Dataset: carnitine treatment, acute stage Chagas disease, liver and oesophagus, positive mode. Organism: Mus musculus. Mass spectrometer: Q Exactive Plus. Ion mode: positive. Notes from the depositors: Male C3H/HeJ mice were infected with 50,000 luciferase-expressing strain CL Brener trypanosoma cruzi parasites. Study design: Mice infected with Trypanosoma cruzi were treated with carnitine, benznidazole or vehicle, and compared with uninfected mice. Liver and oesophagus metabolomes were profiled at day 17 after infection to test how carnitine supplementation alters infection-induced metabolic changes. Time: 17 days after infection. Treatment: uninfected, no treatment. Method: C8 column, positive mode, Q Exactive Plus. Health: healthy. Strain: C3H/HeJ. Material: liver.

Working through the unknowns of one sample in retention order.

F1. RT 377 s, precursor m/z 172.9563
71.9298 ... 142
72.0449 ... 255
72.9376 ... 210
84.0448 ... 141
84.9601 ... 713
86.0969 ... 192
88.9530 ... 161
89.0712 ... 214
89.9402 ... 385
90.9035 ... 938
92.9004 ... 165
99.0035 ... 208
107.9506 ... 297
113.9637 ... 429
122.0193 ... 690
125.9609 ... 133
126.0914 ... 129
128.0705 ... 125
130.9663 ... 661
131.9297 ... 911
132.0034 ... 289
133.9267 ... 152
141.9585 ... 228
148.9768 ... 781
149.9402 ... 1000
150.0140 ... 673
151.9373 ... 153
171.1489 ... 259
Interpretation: Reads as inorganic or metal-containing ion. (p = 0.80)

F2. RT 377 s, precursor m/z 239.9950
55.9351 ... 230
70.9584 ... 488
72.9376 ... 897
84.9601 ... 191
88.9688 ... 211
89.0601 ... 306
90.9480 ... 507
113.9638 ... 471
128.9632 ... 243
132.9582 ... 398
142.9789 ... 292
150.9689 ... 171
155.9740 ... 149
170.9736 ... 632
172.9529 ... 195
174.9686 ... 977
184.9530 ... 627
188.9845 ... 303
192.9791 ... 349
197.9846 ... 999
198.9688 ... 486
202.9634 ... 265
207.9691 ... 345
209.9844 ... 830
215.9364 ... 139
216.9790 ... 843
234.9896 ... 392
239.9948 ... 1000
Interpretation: Reads as inorganic or metal-containing ion. (p = 0.80)

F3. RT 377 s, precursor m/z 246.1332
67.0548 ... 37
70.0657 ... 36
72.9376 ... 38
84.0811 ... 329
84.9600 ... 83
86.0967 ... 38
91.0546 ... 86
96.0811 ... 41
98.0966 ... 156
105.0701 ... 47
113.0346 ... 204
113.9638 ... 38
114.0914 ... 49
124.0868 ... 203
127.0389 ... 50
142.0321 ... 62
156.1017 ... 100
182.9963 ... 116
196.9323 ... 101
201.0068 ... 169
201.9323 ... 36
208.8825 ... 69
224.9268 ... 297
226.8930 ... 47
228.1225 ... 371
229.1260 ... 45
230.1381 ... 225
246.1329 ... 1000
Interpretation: Ion formula probably C11H20NO5+. This spectrum alone may not be enough to confirm it.

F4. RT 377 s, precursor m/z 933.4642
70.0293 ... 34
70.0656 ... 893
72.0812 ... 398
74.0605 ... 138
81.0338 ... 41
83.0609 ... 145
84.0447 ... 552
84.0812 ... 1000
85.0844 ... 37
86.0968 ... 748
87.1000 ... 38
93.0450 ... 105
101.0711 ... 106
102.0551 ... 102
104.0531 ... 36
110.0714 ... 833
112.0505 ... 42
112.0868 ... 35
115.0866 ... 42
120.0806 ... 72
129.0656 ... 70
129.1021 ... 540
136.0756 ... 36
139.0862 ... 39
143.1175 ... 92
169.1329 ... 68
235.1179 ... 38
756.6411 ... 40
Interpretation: Fragments with one fitting formula: 129.0656 C5H9N2O2+, 120.0806 C8H10N+, 102.0551 C4H8NO2+, 101.0711 C4H9N2O+, 93.0450 C5H5N2+, 86.0968 C5H12N+, 84.0812 C5H10N+, 84.0447 C4H6NO+, 83.0609 C4H7N2+, 74.0605 C3H8NO+, 72.0812 C4H10N+, 70.0656 C4H8N+. Possible markers: 86.0968 (leucine or isoleucine immonium), 84.0812 (lysine or pipecolate immonium), 84.0447 (glutamate or glutamine fragment). Formula: undetermined. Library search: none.

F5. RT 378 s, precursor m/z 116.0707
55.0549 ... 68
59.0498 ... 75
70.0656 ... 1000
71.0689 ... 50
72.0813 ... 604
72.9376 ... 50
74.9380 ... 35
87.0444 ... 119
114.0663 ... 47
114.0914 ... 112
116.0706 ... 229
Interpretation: [M+H]+ of C5H9NO2; best candidate, uncertain: Proline, O=C(O)C1CCCN1. Class: Carboxylic acids and derivatives. (p = 0.68).
Chance of each structure for C5H9NO2 [M+H]+: Proline, O=C(O)C1CCCN1: 0.68 | 2-imino-3-methylbutanoic acid, CC(C)C(=N)C(=O)O: 0.04 | 2-(prop-1-enylamino)acetic acid, CC=CNCC(=O)O: 0.03 | not listed: 0.25
Assigned peaks: 116.0706 = C5H10NO2+ (precursor) | 87.0444 = C4H7O2+ (loss of CH3N) | 72.0813 = C4H10N+ (loss of CO2) | 70.0656 = C4H8N+ (loss of CH2O2) | 59.0498 = C3H7O+ (loss of C2H3NO) | 55.0549 = C4H7+ (loss of CH3NO2)

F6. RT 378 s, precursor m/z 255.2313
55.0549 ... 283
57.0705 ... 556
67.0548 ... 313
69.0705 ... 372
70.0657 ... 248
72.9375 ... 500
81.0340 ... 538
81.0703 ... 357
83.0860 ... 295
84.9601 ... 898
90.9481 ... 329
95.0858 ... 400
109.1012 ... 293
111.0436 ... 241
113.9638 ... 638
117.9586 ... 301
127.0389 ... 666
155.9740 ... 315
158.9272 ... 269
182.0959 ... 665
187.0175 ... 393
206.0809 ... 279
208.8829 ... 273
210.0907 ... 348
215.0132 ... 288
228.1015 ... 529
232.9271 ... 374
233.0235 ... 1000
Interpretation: Fragments with one fitting formula: 109.1012 C8H13+, 95.0858 C7H11+, 83.0860 C6H11+, 81.0703 C6H9+, 69.0705 C5H9+, 67.0548 C5H7+, 57.0705 C4H9+, 55.0549 C4H7+. Formula: undetermined. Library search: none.

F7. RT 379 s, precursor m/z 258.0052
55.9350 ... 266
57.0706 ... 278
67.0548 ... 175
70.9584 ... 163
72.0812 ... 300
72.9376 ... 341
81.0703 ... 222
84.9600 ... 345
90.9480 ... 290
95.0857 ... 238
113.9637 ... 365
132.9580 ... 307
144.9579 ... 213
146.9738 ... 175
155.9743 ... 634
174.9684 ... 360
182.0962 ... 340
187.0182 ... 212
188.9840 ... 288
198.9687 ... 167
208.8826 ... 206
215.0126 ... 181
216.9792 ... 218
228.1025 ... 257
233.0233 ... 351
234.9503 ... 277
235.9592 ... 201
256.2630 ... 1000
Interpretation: Reads as inorganic or metal-containing ion. (p = 0.80)

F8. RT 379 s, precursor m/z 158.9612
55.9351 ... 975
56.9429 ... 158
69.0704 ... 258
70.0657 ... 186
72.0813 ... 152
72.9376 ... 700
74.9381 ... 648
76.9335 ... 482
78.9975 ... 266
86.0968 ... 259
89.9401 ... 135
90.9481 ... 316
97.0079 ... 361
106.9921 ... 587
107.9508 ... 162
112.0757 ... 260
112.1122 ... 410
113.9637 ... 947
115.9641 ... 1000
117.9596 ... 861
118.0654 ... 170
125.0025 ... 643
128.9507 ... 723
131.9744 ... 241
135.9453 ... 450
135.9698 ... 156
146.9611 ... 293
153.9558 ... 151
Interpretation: Reads as inorganic or metal-containing ion. (p = 0.80)

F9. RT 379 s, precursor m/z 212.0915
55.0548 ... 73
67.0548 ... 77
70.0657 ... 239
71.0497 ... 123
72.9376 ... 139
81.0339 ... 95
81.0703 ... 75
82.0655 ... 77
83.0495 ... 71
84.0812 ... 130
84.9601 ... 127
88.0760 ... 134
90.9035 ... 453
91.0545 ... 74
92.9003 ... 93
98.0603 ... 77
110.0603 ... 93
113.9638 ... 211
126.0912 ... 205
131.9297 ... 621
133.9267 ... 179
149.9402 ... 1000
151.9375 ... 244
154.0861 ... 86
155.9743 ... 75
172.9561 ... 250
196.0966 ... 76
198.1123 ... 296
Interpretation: Ion formula probably C10H14NO4+. A better scan would help confirm this. Much of the strong signal is not assigned to this ion.

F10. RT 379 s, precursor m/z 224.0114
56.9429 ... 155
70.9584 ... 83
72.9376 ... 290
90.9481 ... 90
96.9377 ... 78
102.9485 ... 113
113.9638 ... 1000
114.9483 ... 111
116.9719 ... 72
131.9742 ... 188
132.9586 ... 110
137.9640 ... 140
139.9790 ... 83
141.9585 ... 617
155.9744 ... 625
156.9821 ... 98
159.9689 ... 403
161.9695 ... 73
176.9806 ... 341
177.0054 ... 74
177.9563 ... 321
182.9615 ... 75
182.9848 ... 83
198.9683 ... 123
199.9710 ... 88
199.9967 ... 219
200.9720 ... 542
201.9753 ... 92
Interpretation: Reads as inorganic or metal-containing ion. (p = 0.80)

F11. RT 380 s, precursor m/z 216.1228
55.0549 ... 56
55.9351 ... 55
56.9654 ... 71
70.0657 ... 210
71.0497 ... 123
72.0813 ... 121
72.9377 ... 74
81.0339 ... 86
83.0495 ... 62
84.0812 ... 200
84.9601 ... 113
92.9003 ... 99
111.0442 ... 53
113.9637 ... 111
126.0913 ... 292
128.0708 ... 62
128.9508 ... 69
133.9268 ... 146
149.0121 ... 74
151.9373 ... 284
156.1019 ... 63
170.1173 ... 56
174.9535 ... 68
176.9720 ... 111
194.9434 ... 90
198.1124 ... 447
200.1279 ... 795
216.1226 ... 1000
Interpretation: Composition C10H18NO4+; not identified further.

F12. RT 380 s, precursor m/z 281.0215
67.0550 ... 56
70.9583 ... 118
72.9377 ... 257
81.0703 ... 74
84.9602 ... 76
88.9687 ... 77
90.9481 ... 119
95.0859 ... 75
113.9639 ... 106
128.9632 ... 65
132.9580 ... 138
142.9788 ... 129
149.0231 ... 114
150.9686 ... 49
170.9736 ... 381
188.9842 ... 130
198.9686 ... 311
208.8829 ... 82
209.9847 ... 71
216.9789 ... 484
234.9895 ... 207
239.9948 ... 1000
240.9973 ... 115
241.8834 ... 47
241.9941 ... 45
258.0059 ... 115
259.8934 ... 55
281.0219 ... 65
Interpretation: Reads as inorganic or metal-containing ion. (p = 0.80)

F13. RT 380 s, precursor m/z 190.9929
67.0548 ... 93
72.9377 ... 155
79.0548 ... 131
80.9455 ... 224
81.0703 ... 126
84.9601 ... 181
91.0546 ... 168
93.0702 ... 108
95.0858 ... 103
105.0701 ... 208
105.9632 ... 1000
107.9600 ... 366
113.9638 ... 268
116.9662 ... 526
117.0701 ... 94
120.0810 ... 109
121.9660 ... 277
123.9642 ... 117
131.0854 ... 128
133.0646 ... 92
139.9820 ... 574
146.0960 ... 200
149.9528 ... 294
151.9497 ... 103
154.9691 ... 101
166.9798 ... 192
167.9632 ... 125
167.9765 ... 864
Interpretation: Reads as inorganic or metal-containing ion. A better scan would help confirm this. (p = 0.78)

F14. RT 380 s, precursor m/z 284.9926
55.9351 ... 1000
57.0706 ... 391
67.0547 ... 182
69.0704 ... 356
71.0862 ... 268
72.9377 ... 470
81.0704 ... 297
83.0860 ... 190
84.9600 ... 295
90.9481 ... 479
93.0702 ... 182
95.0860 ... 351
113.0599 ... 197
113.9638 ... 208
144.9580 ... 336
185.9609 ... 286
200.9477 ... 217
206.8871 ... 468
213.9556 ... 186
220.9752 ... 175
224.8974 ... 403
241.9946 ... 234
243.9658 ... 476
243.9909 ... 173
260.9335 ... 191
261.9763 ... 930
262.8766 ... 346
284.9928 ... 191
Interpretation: Likely iron adduct ion: FeC9H11NO6+. (p = 0.79)

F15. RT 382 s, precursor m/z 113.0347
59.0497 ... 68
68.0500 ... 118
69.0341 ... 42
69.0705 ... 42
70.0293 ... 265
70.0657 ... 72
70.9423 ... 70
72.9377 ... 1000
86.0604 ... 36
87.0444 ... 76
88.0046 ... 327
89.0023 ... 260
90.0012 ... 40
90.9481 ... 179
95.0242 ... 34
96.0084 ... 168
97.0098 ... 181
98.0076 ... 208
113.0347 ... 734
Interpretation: Composition C4H5N2O2+; not identified further. Much of the strong signal is not assigned to this ion.

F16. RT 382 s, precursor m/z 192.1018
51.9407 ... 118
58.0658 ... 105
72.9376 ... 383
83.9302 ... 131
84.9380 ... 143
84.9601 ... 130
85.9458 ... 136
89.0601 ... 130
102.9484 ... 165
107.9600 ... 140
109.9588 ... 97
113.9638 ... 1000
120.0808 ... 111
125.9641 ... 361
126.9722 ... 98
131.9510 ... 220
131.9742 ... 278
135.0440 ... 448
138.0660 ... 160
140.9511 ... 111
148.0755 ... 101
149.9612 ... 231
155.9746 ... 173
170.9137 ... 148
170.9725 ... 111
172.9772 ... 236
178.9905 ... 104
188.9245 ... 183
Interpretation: Ion formula probably C11H14NO2+. This ion alone may not settle the call. Much of the strong signal is not assigned to this ion.

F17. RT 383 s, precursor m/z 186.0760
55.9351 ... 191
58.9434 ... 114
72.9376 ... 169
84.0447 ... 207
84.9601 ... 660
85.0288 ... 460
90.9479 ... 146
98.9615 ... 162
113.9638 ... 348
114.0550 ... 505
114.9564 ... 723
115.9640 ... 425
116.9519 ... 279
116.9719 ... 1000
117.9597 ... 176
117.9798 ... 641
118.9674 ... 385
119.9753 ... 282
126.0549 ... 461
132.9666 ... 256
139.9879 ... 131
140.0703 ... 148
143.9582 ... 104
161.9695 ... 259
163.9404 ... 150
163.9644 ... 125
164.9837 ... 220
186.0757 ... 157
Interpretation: Ion formula probably C8H12NO4+. This ion alone may not settle the call. Much of the strong signal is not assigned to this ion.

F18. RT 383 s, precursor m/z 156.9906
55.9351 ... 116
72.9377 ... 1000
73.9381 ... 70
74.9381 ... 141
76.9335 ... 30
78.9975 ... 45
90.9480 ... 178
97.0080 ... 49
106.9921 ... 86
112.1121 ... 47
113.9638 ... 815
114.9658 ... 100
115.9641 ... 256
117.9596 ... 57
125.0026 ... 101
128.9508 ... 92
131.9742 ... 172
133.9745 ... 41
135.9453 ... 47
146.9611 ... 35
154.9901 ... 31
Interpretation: Reads as inorganic or metal-containing ion. (p = 0.80)

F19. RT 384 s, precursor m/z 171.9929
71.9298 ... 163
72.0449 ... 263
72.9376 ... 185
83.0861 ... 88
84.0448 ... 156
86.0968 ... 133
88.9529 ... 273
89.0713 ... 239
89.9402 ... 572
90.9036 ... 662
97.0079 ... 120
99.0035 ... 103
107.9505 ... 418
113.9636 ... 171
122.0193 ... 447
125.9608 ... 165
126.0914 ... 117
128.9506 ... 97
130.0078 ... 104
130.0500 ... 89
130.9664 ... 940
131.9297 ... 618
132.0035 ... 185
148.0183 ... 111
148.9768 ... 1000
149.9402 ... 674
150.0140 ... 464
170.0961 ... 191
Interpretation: Likely iron adduct ion: FeC4H8N2O2+. (p = 0.91)
